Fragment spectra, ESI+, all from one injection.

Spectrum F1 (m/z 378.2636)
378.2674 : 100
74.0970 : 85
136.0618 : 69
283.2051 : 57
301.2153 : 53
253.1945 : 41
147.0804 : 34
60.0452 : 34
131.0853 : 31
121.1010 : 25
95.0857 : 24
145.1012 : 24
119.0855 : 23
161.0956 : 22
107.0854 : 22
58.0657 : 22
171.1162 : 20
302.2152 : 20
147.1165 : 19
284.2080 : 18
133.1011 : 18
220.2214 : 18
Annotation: By mass alone: 147.0804 C10H11O+, 119.0855 C9H11+, 107.0854 C8H11+, 95.0857 C7H11+, 58.0657 C3H8N+. Eluted at 151 s.

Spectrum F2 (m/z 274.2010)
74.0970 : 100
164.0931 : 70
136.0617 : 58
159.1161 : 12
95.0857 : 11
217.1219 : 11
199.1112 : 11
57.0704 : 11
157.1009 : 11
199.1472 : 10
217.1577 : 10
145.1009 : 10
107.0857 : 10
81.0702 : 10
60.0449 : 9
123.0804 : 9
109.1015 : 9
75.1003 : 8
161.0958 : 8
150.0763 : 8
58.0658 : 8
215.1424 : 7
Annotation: The ion is C14H28NO4+. Eluted at 152 s.

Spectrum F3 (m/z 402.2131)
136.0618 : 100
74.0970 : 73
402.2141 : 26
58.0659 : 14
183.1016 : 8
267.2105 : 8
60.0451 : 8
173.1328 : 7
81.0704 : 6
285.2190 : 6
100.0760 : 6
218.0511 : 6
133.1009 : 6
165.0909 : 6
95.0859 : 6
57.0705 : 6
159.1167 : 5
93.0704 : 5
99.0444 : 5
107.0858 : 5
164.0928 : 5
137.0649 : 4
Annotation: By mass alone: 100.0760 C5H10NO+, 95.0859 C7H11+, 81.0704 C6H9+. Eluted at 157 s.

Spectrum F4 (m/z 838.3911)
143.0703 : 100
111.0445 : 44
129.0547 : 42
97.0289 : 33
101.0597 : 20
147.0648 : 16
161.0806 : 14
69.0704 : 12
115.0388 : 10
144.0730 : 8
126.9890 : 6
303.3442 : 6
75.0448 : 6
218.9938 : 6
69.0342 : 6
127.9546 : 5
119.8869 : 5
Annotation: By mass alone: 143.0703 C7H11O3+, 129.0547 C6H9O3+, 115.0388 C5H7O3+, 111.0445 C6H7O2+, 101.0597 C5H9O2+, 97.0289 C5H5O2+, 69.0704 C5H9+. Eluted at 160 s.

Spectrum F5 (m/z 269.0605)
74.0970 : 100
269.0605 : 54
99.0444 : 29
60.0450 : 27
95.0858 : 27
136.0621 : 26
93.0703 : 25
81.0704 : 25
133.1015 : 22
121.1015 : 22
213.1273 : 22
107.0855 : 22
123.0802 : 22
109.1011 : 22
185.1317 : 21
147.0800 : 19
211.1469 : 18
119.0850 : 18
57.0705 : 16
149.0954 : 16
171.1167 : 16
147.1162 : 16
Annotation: Ranked ion formulas (unconfirmed): C13H15Cl2N2+ (score 0.41, explains 49%). By mass alone: 123.0802 C8H11O+, 107.0855 C8H11+, 99.0444 C5H7O2+, 95.0858 C7H11+, 93.0703 C7H9+, 81.0704 C6H9+. Eluted at 166 s.

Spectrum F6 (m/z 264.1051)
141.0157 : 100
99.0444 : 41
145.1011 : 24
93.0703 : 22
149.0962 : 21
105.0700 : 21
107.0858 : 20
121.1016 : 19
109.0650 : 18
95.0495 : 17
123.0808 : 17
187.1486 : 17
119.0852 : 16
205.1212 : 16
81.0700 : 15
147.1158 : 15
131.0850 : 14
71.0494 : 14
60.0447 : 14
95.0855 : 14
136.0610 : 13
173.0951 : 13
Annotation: By mass alone: 149.0962 C10H13O+, 123.0808 C8H11O+, 109.0650 C7H9O+, 107.0858 C8H11+, 105.0700 C8H9+, 99.0444 C5H7O2+, 95.0855 C7H11+, 95.0495 C6H7O+, 93.0703 C7H9+, 81.0700 C6H9+, 71.0494 C4H7O+, 60.0447 C2H6NO+. Eluted at 166 s.

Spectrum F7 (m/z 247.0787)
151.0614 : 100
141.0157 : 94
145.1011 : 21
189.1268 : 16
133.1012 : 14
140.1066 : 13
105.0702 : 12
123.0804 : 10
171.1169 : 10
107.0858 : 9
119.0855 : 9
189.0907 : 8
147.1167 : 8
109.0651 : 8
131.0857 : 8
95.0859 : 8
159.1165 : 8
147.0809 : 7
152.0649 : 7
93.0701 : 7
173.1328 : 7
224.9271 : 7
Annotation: By mass alone: 151.0614 C6H7N4O+, 123.0804 C8H11O+, 119.0855 C9H11+, 109.0651 C7H9O+, 107.0858 C8H11+, 105.0702 C8H9+, 95.0859 C7H11+, 93.0701 C7H9+. Eluted at 168 s.

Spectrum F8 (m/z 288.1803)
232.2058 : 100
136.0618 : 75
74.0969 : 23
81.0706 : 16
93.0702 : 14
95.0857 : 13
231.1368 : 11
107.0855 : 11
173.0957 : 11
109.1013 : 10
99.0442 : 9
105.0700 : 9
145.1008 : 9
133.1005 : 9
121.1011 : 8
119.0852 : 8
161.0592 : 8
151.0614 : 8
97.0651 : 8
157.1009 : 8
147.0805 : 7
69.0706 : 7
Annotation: Ion formula probably C14H26NO5+. This scan alone may not settle the call. Eluted at 168 s.

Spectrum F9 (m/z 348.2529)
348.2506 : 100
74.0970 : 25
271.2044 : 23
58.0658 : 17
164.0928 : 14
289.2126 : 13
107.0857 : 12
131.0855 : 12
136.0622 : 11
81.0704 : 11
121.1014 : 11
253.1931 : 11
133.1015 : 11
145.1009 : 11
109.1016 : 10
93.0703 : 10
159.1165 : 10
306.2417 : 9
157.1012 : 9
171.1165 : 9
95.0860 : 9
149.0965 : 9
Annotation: By mass alone: 149.0965 C10H13O+, 109.1016 C8H13+, 107.0857 C8H11+, 95.0860 C7H11+, 93.0703 C7H9+, 81.0704 C6H9+, 74.0970 C4H12N+. Eluted at 169 s.

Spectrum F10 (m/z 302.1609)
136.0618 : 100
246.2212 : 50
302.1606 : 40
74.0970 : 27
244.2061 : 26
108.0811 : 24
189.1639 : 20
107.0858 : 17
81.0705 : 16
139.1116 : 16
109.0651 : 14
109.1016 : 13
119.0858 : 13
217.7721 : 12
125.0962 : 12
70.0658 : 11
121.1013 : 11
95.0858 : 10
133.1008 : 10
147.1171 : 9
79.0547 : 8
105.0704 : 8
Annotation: By mass alone: 139.1116 C9H15O+, 125.0962 C8H13O+, 119.0858 C9H11+, 109.1016 C8H13+, 109.0651 C7H9O+, 108.0811 C7H10N+, 107.0858 C8H11+, 105.0704 C8H9+, 95.0858 C7H11+, 79.0547 C6H7+. Eluted at 170 s.

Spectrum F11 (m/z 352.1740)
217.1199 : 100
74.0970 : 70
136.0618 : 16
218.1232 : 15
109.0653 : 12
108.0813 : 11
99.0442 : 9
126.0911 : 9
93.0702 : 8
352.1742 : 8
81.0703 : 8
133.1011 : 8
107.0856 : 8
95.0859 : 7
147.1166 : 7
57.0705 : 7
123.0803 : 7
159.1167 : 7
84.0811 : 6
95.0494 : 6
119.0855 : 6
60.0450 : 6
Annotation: By mass alone: 126.0911 C7H12NO+, 123.0803 C8H11O+, 119.0855 C9H11+, 109.0653 C7H9O+, 108.0813 C7H10N+, 107.0856 C8H11+, 99.0442 C5H7O2+, 95.0859 C7H11+, 95.0494 C6H7O+, 93.0702 C7H9+, 84.0811 C5H10N+, 81.0703 C6H9+, 74.0970 C4H12N+. Eluted at 172 s.

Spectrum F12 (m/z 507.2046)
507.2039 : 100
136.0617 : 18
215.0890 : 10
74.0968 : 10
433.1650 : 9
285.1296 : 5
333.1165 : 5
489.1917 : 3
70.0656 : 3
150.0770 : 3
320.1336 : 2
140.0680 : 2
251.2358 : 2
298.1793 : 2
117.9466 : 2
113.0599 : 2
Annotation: By mass alone: 113.0599 C6H9O2+, 74.0968 C4H12N+, 70.0656 C4H8N+. Possible markers: 70.0656 (proline immonium). Eluted at 172 s.

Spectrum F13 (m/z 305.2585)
305.2584 : 100 = precursor
246.2215 : 24 = C17H28N+ loss of C2H5NO
189.1639 : 11 = C14H21+ loss of C5H12N2O
70.0657 : 9 = C4H8N+
136.0616 : 7
192.1382 : 5 = C12H18NO+ loss of C7H15N
247.2243 : 5
107.0858 : 4 = C8H11+ loss of C11H22N2O
133.1013 : 4
119.0857 : 4 = C9H11+ loss of C10H22N2O
81.0705 : 4 = C6H9+
147.1166 : 4
105.0704 : 3 = C8H9+
93.0704 : 3 = C7H9+
60.0450 : 3 = C2H6NO+
206.1902 : 3 = C14H24N+ loss of C5H9NO
229.1950 : 3 = C17H25+ loss of C2H8N2O
121.1012 : 3
112.0758 : 2 = C6H10NO+ loss of C13H23N
109.1015 : 2 = C8H13+ loss of C11H20N2O
159.1169 : 2
145.1013 : 2
Annotation: Ion formula probably C19H33N2O+. Confidence 0.82. Eluted at 172 s.

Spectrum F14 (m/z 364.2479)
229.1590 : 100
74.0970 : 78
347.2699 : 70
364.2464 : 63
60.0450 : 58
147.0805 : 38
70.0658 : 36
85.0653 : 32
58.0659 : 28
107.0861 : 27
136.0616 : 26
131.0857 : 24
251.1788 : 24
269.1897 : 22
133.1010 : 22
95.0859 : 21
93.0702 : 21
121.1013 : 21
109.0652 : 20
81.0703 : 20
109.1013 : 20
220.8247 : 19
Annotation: By mass alone: 109.1013 C8H13+, 109.0652 C7H9O+, 107.0861 C8H11+, 95.0859 C7H11+, 93.0702 C7H9+, 85.0653 C5H9O+, 81.0703 C6H9+. Eluted at 172 s.

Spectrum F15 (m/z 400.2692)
74.0970 : 100
136.0618 : 30
276.1953 : 9
164.0931 : 8
57.0705 : 8 = C4H9+
58.0658 : 8
75.1003 : 4
95.0492 : 4 = C6H7O+
Annotation: Ion formula probably C21H38NO6+. Confidence 0.83. Eluted at 173 s.

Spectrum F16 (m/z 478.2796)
243.1744 : 100 = C17H23O+
225.1637 : 69 = C17H21+
265.1951 : 37 = C20H25+
155.0856 : 36 = C12H11+
74.0970 : 29 = C4H12N+
183.1167 : 28 = C14H15+
195.1169 : 28 = C15H15+
147.0802 : 26 = C10H11O+
197.1331 : 24 = C15H17+
136.0619 : 24
95.0860 : 21 = C7H11+
173.0962 : 20 = C12H13O+
244.1777 : 19
283.2043 : 17
161.0960 : 17 = C11H13O+
60.0452 : 16 = C2H6NO+
226.1666 : 15
59.0497 : 15 = C3H7O+
185.1325 : 14 = C14H17+
157.1010 : 11
147.1170 : 11
223.1479 : 10 = C17H19+
Annotation: Ion formula probably C26H40NO7+. Confidence 0.60. Eluted at 174 s.

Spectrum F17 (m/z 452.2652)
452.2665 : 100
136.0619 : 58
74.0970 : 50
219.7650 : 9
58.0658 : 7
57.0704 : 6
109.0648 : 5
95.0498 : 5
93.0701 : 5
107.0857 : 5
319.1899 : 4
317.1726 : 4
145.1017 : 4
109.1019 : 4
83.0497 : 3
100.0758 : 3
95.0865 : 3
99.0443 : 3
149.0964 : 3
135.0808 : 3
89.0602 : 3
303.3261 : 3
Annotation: By mass alone: 149.0964 C10H13O+, 135.0808 C9H11O+, 109.0648 C7H9O+, 107.0857 C8H11+, 100.0758 C5H10NO+, 99.0443 C5H7O2+, 93.0701 C7H9+, 83.0497 C5H7O+, 57.0704 C4H9+. Eluted at 175 s.

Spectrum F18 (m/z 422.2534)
74.0970 : 100 = C4H12N+
136.0616 : 77
422.2549 : 51 = precursor
58.0658 : 43 = C3H8N+
267.1748 : 32
285.1834 : 27
239.1789 : 21 = C18H23+ loss of C5H13NO6
107.0856 : 20 = C8H11+
257.1898 : 20 = C18H25O+ loss of C5H11NO5
119.0853 : 17 = C9H11+
167.1062 : 15 = C10H15O2+
135.0800 : 15 = C9H11O+
133.1010 : 15
89.0599 : 14
100.0756 : 13 = C5H10NO+
60.0449 : 13 = C2H6NO+
149.0964 : 13 = C10H13O+
105.0701 : 12 = C8H9+
147.0805 : 12 = C10H11O+
175.1119 : 12 = C12H15O+
81.0702 : 12 = C6H9+
303.3168 : 12
Annotation: Ion formula probably C23H36NO6+. Confidence 0.83. Eluted at 176 s.
Possible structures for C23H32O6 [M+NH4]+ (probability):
CC(=O)OC1CCC2(C)C(=CC(=O)C3C2CCC2(C)C(O)C(OC(C)=O)CC32)C1 0.11
other 0.89

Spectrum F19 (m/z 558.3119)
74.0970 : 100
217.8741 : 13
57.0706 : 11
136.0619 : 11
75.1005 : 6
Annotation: By mass alone: 74.0970 C4H12N+. Eluted at 177 s.

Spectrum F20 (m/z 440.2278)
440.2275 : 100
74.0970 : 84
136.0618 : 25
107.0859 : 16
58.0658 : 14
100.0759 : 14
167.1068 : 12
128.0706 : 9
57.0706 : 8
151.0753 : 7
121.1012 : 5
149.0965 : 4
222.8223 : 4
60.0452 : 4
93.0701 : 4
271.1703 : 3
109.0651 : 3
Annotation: By mass alone: 167.1068 C10H15O2+, 149.0965 C10H13O+, 128.0706 C6H10NO2+, 107.0859 C8H11+, 100.0759 C5H10NO+, 74.0970 C4H12N+. Eluted at 178 s.

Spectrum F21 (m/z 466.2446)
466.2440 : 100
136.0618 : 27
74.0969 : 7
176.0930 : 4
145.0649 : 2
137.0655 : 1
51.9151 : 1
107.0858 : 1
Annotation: By mass alone: 74.0969 C4H12N+. Eluted at 179 s.

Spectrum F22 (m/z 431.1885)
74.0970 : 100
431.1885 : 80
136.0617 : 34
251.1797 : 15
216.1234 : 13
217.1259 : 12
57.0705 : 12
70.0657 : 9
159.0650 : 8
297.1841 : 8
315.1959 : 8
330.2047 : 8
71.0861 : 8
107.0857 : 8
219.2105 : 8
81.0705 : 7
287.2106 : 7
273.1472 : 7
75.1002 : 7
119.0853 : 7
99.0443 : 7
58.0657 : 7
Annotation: By mass alone: 119.0853 C9H11+, 107.0857 C8H11+, 99.0443 C5H7O2+, 81.0705 C6H9+. Eluted at 181 s.

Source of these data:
Source given for the study: environmental samples
Mass spectrometer: Q Exactive HF
Preparation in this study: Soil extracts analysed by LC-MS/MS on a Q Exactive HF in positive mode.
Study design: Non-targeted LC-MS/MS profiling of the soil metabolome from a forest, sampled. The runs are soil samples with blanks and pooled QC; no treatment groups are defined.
Method: positive mode LC-MS/MS, Q Exactive HF
Setting: forest
Material: forest soil
Title: Tuebingen Forest Soil Meta-Metabolome
